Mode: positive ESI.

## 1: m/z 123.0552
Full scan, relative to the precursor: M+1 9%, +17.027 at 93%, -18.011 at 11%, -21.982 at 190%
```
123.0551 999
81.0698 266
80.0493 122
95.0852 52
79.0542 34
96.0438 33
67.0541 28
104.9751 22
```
Main product ions: 96.0438 C5H6NO+, 80.0493 C5H6N+. The ion is C6H7N2O+. Retention 319 s. Collision energy 40.

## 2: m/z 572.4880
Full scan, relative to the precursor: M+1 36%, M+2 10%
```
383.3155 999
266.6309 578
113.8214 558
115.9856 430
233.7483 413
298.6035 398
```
Best ion formula, uncertain: C33H66NO6+. Retention 320 s. Collision energy 40.

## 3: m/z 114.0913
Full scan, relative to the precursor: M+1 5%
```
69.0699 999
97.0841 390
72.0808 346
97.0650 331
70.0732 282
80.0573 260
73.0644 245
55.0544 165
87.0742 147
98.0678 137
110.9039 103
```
Peaks explained: 72.0808 C4H10N+, 69.0699 C5H9+. Likely formula C6H11NO ([M+H]+, ion C6H12NO+). Retention 320 s. Collision energy 40.

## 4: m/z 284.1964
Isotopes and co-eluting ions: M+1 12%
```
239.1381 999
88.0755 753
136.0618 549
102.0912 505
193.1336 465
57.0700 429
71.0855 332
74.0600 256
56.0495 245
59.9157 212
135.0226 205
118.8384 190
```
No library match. No formula scored well. Losses from the precursor: C2H7N to 239.1381, C3H9NO2 to 193.1336. By mass alone: 102.0912 C5H12NO+, 88.0755 C4H10NO+, 74.0600 C3H8NO+, 71.0855 C5H11+, 57.0700 C4H9+. Retention 321 s. Collision energy 40.

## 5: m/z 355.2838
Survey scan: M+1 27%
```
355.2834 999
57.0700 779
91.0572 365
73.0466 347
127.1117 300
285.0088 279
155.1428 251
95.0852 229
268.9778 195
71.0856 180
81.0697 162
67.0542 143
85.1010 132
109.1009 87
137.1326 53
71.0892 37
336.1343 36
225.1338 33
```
Peaks explained: 155.1428 C10H19O+, 127.1117 C8H15O+, 57.0700 C4H9+. Best ion formula, uncertain: C21H39O4+. Possibly formed in the source. Retention 321 s. Collision energy 40.

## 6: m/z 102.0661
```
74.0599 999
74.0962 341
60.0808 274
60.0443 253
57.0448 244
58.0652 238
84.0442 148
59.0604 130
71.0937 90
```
Fragment formulas: 60.0443 C2H6NO+, 59.0604 C2H7N2+, 57.0448 C2H5N2+. Likely formula C3H7N3O ([M+H]+, ion C3H8N3O+). The spectrum may be mixed. Retention 321 s. Collision energy 40.

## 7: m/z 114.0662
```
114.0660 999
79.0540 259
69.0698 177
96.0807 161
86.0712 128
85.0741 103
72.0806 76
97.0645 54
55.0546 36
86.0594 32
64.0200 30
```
Best ion formula, uncertain: C4H8N3O+. This spectrum alone may not be enough to confirm it. The spectrum may be mixed. Retention 322 s. Collision energy 40.

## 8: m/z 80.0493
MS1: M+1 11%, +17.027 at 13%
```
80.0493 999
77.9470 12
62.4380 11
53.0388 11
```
The ion is C5H6N+. Possibly formed in the source. Retention 323 s. Collision energy 40.

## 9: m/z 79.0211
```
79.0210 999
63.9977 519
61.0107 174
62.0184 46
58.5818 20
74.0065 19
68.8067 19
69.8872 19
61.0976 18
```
[M+H]+ of C2H6OS; probably Dimethyl sulfoxide, C[S+](C)[O-] or a near isomer. Retention 324 s. Collision energy 40.
Ranked candidates for C2H6OS [M+H]+: Dimethyl sulfoxide, C[S+](C)[O-] 0.45; something else 0.55

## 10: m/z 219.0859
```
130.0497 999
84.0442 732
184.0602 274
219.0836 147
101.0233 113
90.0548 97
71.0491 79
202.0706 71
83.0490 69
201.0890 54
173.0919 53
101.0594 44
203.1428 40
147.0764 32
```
The ion is C9H15O6+. This ion alone may not settle the call. Some main peaks are unassigned, so the spectrum may be mixed. The spectrum may be mixed. Retention 324 s. Collision energy 40.

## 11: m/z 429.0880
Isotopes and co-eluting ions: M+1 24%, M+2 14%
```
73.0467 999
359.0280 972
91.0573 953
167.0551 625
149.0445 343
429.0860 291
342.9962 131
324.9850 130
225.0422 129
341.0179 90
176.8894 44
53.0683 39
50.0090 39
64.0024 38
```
Reads as siloxane background ion. Retention 325 s. Collision energy 40.

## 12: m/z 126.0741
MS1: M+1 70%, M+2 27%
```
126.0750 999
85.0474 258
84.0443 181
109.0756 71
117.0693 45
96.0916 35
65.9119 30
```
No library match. No formula scored well. Retention 325 s. Collision energy 40.

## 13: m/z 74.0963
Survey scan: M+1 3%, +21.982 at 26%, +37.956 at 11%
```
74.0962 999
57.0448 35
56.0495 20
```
Best ion formula, uncertain: C4H12N+. Retention 326 s. Collision energy 40.

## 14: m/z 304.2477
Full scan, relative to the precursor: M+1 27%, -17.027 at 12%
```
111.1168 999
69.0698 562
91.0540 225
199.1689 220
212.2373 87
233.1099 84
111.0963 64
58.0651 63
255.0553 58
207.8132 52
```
Fragments: 111.1168 C8H15+, 69.0698 C5H9+. [M+NH4]+ of C16H30O4; probably 2,2,4-Trimethyl-1,3-pentadienol diisobutyrate, CC(C)C(=O)OCC(C)(C)C(OC(=O)C(C)C)C(C)C or a near isomer. Retention 327 s. Collision energy 40.
Ranked candidates for C16H30O4 [M+NH4]+: 2,2,4-Trimethyl-1,3-pentadienol diisobutyrate, CC(C)C(=O)OCC(C)(C)C(OC(=O)C(C)C)C(C)C 0.47; something else 0.53

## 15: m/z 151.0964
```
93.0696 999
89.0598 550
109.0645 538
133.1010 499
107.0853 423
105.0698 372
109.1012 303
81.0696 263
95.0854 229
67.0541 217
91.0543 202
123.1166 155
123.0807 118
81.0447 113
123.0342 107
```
Main product ions: 89.0598 C4H9O2+, 67.0541 C5H7+. Likely formula C6H14O4 ([M+H]+, ion C6H15O4+). Some main peaks are unassigned, so the spectrum may be mixed. The spectrum may be mixed. Retention 327 s. Collision energy 40.

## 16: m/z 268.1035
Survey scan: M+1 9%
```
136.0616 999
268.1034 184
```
The ion is C10H14N5O4+. A better scan would help confirm this. Retention 327 s. Collision energy 40.
Ranked candidates for C10H13N5O4 [M+H]+: Adenosine, Nc1ncnc2c1ncn2C1OC(CO)C(O)C1O 0.32; 2-(6-aminopurin-9-yl)-5-methoxyoxolane-3,4-diol, COC1OC(n2cnc3c(N)ncnc32)C(O)C1O 0.04; 2-(hydroxymethyl)-5-(2-imino-1H-purin-9-yl)oxolane-3,4-diol, N=c1nc2c(c[nH]1)ncn2C1OC(CO)C(O)C1O 0.03; something else 0.61

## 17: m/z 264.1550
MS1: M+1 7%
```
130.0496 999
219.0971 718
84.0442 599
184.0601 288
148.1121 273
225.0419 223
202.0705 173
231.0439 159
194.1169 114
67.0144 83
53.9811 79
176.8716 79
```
Main product ions: 219.0971 C8H15N2O5+, 130.0496 C5H8NO3+. Likely formula C10H18N2O5 ([M+NH4]+, ion C10H22N3O5+). Retention 328 s. Collision energy 40.

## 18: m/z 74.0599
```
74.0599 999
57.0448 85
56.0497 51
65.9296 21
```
Likely formula C3H7NO ([M+H]+, ion C3H8NO+). The spectrum may be mixed. Retention 328 s. Collision energy 40.

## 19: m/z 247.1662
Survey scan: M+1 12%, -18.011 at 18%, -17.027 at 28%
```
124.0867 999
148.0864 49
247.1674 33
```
Fragments: 148.0864 C8H10N3+, 124.0867 C6H10N3+. Best ion formula, uncertain: C12H19N6+. Retention 328 s. Collision energy 40.

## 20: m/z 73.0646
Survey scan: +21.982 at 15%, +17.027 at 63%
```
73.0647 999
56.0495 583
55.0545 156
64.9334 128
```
Likely formula C4H8O ([M+H]+, ion C4H9O+). Retention 329 s. Collision energy 40.

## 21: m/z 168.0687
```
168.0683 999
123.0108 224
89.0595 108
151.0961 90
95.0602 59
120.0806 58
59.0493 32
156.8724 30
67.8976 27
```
Fragment formulas: 123.0108 C3H7O3S+, 89.0595 C4H9O2+, 59.0493 C3H7O+. Best ion formula, uncertain: C5H14NO3S+. The spectrum may be mixed. Retention 330 s. Collision energy 40.

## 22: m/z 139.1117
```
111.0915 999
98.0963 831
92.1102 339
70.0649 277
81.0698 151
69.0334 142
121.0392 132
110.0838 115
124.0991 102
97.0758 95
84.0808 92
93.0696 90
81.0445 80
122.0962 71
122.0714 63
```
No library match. No formula scored well. By mass alone: 111.0915 C6H11N2+, 98.0963 C6H12N+, 81.0698 C6H9+, 70.0649 C4H8N+, 69.0334 C4H5O+. Possible markers: 70.0649 (proline immonium). The spectrum may be mixed. Retention 330 s. Collision energy 40.

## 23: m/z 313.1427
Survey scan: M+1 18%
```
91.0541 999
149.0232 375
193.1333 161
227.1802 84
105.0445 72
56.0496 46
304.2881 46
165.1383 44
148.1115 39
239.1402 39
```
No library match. No formula scored well. By mass alone: 105.0445 C6H5N2+, 91.0541 C7H7+. Possible markers: 91.0541 (benzyl or tropylium). Retention 331 s. Collision energy 40.

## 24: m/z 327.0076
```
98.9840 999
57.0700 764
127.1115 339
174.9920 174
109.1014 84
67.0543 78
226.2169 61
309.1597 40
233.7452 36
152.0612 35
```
Assigned ions: 127.1115 C8H15O+, 109.1014 C8H13+, 57.0700 C4H9+. Best ion formula, uncertain: C9H19Cl3O4P+. The spectrum may be mixed. Retention 331 s. Collision energy 40.

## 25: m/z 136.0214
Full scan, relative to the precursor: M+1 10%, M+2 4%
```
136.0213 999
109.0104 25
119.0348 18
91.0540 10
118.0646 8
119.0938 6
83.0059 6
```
The ion is C7H6NS+. Retention 333 s. Collision energy 40.

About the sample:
Acquired on: Thermo Q Exactive HF-X Orbitrap
Method: data-dependent MS/MS, positive mode
Run type: pooled QC
Sample: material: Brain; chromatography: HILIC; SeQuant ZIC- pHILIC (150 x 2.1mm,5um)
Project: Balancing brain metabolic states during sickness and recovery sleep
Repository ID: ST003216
